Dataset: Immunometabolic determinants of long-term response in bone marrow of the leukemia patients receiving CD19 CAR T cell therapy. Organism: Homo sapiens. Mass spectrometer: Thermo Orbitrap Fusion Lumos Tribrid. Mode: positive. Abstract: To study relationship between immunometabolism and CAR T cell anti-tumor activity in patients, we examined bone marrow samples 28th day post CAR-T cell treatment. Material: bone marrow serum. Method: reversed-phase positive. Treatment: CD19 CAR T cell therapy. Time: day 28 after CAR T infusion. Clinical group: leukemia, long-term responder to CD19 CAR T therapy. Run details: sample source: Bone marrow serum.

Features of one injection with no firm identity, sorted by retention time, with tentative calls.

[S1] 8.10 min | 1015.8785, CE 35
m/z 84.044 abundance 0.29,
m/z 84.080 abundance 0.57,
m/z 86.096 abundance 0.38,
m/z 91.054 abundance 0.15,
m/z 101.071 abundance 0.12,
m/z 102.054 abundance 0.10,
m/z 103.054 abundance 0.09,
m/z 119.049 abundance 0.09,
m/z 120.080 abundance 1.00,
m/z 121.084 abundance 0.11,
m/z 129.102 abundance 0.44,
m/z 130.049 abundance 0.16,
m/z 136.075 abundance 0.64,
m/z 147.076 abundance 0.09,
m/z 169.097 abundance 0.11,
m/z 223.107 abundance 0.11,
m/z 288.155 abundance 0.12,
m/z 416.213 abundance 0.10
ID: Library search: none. No confident formula. The spectrum may be mixed.

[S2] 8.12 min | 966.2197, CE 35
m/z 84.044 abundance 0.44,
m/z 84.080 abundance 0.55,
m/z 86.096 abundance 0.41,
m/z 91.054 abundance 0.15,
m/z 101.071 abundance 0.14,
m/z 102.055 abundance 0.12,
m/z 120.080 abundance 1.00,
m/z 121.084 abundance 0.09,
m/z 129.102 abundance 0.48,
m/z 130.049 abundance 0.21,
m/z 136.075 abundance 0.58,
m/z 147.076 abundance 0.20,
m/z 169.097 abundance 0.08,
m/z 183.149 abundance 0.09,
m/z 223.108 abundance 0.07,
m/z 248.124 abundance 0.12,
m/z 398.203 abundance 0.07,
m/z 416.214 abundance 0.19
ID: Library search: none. No confident formula.

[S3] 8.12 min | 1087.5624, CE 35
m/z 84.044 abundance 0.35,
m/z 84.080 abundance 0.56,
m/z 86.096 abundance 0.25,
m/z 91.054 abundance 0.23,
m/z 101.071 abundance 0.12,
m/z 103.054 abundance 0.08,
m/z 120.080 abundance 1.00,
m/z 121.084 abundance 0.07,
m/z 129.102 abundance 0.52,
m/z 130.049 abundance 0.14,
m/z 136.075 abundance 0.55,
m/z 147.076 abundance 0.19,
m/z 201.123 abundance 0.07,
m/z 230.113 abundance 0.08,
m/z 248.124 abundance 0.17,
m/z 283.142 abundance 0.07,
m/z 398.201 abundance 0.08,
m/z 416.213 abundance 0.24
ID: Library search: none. No confident formula. The spectrum may be mixed.

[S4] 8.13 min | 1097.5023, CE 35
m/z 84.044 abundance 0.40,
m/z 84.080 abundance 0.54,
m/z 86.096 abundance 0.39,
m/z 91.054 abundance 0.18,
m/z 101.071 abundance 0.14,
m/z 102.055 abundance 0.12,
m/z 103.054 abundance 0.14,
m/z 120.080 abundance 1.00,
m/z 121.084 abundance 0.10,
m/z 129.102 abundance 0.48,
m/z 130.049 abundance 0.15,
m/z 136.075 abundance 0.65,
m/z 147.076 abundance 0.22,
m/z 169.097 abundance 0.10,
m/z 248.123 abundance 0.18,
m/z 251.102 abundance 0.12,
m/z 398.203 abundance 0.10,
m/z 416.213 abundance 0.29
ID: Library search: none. No confident formula.

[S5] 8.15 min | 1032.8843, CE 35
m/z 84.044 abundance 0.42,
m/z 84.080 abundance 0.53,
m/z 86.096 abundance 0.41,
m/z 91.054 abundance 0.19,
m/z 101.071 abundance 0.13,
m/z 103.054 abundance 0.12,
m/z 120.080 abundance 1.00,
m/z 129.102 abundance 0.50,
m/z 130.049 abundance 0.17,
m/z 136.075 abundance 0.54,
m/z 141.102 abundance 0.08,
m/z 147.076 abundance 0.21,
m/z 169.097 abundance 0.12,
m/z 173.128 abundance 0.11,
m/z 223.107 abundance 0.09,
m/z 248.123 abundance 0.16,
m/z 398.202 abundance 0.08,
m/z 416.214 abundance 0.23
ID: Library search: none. No confident formula.

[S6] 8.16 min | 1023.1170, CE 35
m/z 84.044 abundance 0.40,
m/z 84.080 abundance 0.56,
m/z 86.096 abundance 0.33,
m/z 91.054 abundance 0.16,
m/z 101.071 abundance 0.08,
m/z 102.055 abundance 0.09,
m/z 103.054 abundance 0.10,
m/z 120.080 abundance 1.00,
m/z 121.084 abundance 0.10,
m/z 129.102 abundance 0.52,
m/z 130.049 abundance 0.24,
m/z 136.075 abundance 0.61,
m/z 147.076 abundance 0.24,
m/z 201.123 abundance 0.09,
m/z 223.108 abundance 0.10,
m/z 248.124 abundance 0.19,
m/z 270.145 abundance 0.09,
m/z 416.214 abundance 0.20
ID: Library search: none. No confident formula. The spectrum may be mixed.

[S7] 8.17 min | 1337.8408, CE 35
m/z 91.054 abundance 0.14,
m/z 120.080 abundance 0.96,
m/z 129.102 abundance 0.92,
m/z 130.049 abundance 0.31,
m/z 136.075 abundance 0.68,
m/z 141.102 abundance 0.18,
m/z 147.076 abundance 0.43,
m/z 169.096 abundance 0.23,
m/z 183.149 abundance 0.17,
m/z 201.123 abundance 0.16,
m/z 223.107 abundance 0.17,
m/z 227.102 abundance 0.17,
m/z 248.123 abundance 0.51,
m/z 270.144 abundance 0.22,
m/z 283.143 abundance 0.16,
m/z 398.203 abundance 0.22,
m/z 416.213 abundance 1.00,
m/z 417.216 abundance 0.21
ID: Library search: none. No confident formula. The spectrum may be mixed.

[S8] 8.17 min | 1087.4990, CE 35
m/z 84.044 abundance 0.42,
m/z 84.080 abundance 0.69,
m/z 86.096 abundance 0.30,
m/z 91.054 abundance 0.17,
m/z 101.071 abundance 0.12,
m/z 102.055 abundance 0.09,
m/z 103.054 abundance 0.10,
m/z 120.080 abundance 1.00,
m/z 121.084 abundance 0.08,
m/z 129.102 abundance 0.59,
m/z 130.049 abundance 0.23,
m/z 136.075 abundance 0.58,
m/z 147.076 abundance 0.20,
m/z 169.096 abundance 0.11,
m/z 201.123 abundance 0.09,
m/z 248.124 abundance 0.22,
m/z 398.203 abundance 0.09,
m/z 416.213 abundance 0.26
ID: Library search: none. No confident formula. The spectrum may be mixed.

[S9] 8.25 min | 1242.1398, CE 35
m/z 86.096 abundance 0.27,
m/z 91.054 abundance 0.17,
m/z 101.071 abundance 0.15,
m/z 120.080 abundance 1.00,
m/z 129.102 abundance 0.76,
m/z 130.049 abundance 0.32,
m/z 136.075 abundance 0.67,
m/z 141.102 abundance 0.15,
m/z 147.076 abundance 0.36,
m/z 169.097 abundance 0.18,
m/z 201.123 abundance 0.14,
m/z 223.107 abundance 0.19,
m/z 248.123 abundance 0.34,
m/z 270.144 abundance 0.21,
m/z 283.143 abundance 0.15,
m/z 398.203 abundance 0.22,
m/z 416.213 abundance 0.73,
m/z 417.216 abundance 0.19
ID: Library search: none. No confident formula. The spectrum may be mixed.

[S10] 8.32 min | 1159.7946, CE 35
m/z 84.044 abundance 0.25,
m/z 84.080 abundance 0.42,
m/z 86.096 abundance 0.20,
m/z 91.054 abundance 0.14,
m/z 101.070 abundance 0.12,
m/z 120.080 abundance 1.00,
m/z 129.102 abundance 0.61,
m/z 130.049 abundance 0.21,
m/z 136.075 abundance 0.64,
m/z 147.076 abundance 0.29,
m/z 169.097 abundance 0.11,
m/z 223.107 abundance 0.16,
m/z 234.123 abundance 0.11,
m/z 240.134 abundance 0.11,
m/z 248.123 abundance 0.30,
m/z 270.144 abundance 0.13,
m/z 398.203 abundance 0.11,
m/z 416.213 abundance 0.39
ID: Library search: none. No confident formula.

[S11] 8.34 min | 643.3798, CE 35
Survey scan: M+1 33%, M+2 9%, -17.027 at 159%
m/z 76.039 abundance 0.37 ann C2H6NO2+,
m/z 81.070 abundance 0.06 ann C6H9+,
m/z 111.109 abundance 0.06,
m/z 134.062 abundance 0.07,
m/z 141.018 abundance 0.15 ann C6H5O4+,
m/z 150.123 abundance 0.06,
m/z 156.176 abundance 0.06,
m/z 321.257 abundance 0.16 ann C24H33+,
m/z 339.268 abundance 0.25 ann C24H35O+,
m/z 348.674 abundance 0.06,
m/z 392.811 abundance 0.07,
m/z 414.300 abundance 0.27 ann C26H40NO3+,
m/z 432.310 abundance 1.00 ann C26H42NO4+,
m/z 444.175 abundance 0.07,
m/z 450.320 abundance 0.31 ann C26H44NO5+,
m/z 617.471 abundance 0.08
ID: Tentatively Glycochenodeoxycholic acid 3-glucuronide, CC(CCC(=O)NCC(=O)O)C1CCC2C3C(O)CC4CC(OC5OC(C(=O)O)C(O)C(O)C5O)CCC4(C)C3CCC12C or a related isomer (C32H51NO11, [M+NH4]+). Likely class: Steroids and steroid derivatives. Estimated probability 0.52.
Ranked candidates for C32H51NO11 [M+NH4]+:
- Glycochenodeoxycholic acid 3-glucuronide, CC(CCC(=O)NCC(=O)O)C1CCC2C3C(O)CC4CC(OC5OC(C(=O)O)C(O)C(O)C5O)CCC4(C)C3CCC12C: 0.35
- none of these: 0.65

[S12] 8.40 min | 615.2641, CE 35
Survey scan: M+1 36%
m/z 85.099 abundance 0.17,
m/z 89.059 abundance 0.21,
m/z 98.036 abundance 0.17,
m/z 105.074 abundance 0.17,
m/z 119.073 abundance 0.21,
m/z 127.035 abundance 0.25,
m/z 146.060 abundance 0.22,
m/z 148.075 abundance 0.23 ann C9H10NO+,
m/z 203.092 abundance 0.31,
m/z 218.965 abundance 0.20,
m/z 344.144 abundance 0.40,
m/z 498.149 abundance 0.93 ann C28H20F2N4O3+•,
m/z 528.477 abundance 0.19,
m/z 553.290 abundance 0.20,
m/z 557.163 abundance 1.00,
m/z 615.263 abundance 0.57 ann C32H33F2N8O3+ (precursor)
ID: Tentative composition C32H33F2N8O3+. Estimated probability 0.52.
Ranked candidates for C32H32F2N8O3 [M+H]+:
- O=c1[nH]ncn1-c1ccc(N2CCN(c3ccc(OCC4COC(Cn5cncn5)(c5ccc(F)cc5F)C4)cc3)CC2)cc1: 0.39
- none of these: 0.61

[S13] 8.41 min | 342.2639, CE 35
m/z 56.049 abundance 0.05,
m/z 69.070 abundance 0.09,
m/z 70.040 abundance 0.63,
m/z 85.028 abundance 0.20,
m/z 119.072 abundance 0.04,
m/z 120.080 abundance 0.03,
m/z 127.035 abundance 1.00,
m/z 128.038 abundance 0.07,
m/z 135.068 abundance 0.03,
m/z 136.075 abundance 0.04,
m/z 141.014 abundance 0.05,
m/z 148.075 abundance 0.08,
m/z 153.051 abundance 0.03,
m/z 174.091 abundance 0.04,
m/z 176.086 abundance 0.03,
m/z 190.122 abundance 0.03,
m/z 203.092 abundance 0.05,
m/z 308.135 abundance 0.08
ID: Composition C19H36NO4+; not identified further. A better scan would help confirm this. Some main peaks are unassigned, so the spectrum may be mixed. The spectrum may be mixed.

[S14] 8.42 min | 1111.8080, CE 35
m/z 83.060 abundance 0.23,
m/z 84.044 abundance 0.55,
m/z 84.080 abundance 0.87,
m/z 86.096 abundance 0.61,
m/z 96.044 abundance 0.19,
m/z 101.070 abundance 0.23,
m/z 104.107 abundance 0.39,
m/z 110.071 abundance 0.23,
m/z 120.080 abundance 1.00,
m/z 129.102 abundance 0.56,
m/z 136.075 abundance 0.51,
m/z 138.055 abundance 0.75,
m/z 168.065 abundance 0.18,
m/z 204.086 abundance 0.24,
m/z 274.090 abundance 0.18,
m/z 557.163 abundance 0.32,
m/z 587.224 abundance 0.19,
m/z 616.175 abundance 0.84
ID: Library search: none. No confident formula.

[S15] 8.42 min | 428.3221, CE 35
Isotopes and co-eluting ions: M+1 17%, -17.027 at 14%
m/z 55.054 abundance 0.18 ann C4H7+,
m/z 57.070 abundance 0.27 ann C4H9+,
m/z 59.049 abundance 0.17 ann C3H7O+,
m/z 83.085 abundance 0.07 ann C6H11+,
m/z 87.044 abundance 0.07 ann C4H7O2+,
m/z 87.080 abundance 0.07 ann C5H11O+,
m/z 89.059 abundance 1.00 ann C4H9O2+,
m/z 101.096 abundance 0.21 ann C6H13O+,
m/z 122.060 abundance 0.12,
m/z 127.035 abundance 0.18,
m/z 131.106 abundance 0.10 ann C7H15O2+,
m/z 133.085 abundance 0.14 ann C6H13O3+,
m/z 145.122 abundance 0.40 ann C8H17O2+,
m/z 159.137 abundance 0.09 ann C9H19O2+,
m/z 164.070 abundance 0.09 ann C9H10NO2+,
m/z 173.083 abundance 0.12,
m/z 189.148 abundance 0.10 ann C10H21O3+,
m/z 203.164 abundance 0.08 ann C11H23O3+
ID: C20H46NO8+; most likely C20H42O8 as [M+NH4]+. No structure assigned. Likely class: Organooxygen compounds. Estimated probability 0.89.

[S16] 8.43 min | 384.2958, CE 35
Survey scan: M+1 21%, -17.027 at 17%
m/z 55.054 abundance 0.31 ann C4H7+,
m/z 57.070 abundance 0.49 ann C4H9+,
m/z 59.049 abundance 0.73 ann C3H7O+,
m/z 83.085 abundance 0.17 ann C6H11+,
m/z 87.044 abundance 0.10 ann C4H7O2+,
m/z 87.080 abundance 0.17 ann C5H11O+,
m/z 89.060 abundance 1.00 ann C4H9O2+,
m/z 101.096 abundance 0.30 ann C6H13O+,
m/z 103.075 abundance 0.22 ann C5H11O2+,
m/z 123.041 abundance 0.09,
m/z 131.106 abundance 0.14 ann C7H15O2+,
m/z 133.086 abundance 0.26 ann C6H13O3+,
m/z 145.122 abundance 0.24 ann C8H17O2+,
m/z 147.102 abundance 0.09 ann C7H15O3+,
m/z 159.138 abundance 0.33 ann C9H19O2+,
m/z 203.164 abundance 0.23 ann C11H23O3+,
m/z 209.139 abundance 0.08 ann C9H21O5+,
m/z 367.268 abundance 0.11 ann C18H39O7+ (loss of NH3)
ID: C18H42NO7+; most likely C18H38O7 as [M+NH4]+. No structure assigned. Likely class: Organooxygen compounds. Estimated probability 0.90.
Ranked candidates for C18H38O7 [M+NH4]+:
- CCCCOCCCOCCOCCOCCOCCOCCOC (in silico): 0.07
- CCCCCOCCOCCOCCOCCOCCOCCOC: 0.06
- none of these: 0.87

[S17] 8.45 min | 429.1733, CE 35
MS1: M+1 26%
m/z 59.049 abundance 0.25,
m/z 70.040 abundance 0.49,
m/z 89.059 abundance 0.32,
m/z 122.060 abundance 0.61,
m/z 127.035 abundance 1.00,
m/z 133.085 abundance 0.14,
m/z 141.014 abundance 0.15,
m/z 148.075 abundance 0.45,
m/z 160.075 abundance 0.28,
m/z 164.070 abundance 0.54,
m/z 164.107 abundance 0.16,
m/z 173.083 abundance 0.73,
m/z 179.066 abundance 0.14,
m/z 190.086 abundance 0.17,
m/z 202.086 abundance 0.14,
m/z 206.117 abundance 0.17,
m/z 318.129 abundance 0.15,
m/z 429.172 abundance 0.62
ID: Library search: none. No confident formula.

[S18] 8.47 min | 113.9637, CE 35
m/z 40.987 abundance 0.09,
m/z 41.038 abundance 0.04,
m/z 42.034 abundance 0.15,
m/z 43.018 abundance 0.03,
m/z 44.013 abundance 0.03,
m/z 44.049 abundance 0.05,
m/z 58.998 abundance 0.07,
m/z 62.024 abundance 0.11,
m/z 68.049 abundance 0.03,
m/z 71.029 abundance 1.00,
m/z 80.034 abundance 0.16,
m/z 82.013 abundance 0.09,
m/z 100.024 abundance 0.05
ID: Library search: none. No confident formula.

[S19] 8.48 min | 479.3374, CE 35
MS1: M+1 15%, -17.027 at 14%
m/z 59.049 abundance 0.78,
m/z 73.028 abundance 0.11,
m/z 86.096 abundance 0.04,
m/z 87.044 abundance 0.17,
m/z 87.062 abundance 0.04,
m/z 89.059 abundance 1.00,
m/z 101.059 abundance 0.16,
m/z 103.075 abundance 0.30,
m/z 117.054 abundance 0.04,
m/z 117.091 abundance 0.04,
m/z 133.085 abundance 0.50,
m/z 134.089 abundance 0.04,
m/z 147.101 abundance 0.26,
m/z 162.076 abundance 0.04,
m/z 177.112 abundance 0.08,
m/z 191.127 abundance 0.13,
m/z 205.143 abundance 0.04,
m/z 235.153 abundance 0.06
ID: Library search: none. Ranked ion formulas (unconfirmed): C28H47O6+ (87% of fragment height). If C28H47O6+: peaks explained: 235.153 C11H23O5+, 205.143 C10H21O4+, 191.127 C9H19O4+, 147.101 C7H15O3+, 117.091 C6H13O2+, 103.075 C5H11O2+, 101.059 C5H9O2+, 87.044 C4H7O2+, 73.028 C3H5O2+, 59.049 C3H7O+.

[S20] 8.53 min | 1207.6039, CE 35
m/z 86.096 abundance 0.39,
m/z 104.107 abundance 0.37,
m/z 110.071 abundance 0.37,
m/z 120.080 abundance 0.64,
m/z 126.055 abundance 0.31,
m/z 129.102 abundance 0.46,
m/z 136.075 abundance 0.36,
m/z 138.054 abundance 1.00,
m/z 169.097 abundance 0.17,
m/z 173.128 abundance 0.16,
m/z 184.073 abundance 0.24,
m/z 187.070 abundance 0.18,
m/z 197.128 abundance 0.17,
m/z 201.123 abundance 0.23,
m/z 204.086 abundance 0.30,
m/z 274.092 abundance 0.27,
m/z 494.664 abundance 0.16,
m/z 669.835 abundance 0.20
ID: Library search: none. No confident formula.

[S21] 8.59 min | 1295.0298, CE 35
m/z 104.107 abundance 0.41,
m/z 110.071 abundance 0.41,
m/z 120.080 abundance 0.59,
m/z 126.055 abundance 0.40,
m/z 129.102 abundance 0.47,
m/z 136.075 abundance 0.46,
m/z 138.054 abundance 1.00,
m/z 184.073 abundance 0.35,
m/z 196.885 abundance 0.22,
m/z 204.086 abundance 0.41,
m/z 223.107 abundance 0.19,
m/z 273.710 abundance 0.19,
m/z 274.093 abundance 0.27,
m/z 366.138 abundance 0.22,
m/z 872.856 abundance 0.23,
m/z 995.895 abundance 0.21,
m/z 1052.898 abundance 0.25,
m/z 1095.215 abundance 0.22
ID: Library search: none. No confident formula.

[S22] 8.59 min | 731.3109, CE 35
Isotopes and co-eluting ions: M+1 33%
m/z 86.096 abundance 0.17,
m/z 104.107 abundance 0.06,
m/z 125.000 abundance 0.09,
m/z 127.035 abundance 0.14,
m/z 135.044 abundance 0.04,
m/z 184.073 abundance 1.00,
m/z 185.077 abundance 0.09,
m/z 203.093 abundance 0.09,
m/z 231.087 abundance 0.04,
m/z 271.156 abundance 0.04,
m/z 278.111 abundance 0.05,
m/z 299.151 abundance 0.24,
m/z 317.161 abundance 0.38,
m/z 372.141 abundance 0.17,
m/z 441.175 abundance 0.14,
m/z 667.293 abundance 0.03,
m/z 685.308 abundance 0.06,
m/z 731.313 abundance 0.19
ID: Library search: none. No confident formula.

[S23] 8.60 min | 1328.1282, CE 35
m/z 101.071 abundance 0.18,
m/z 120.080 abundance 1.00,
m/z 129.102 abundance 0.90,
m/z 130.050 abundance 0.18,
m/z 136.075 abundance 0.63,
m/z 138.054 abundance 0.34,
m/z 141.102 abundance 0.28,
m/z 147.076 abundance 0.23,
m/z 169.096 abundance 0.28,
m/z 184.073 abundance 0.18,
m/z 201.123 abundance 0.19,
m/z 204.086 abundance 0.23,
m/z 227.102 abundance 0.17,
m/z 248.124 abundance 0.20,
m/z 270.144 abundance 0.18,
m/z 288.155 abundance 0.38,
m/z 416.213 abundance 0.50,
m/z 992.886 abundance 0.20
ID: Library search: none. No confident formula.

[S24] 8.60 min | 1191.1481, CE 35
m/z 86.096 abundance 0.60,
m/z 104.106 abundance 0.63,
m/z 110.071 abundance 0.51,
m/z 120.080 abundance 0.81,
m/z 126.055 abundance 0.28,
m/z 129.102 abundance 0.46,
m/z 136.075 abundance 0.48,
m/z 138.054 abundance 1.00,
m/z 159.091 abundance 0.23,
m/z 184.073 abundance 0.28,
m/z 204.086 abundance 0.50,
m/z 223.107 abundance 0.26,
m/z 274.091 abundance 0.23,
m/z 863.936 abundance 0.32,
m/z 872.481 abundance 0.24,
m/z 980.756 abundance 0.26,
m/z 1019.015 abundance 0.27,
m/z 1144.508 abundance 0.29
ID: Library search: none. No confident formula.

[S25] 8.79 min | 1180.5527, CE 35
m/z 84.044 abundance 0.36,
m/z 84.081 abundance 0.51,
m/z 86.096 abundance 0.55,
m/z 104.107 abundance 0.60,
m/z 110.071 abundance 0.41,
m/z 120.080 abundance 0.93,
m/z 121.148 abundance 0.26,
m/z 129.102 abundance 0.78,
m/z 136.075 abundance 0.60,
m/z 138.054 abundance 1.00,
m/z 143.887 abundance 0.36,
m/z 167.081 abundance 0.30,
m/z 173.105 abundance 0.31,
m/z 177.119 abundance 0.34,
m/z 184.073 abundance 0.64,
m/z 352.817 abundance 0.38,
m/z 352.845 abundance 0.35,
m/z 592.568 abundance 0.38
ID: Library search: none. No confident formula.
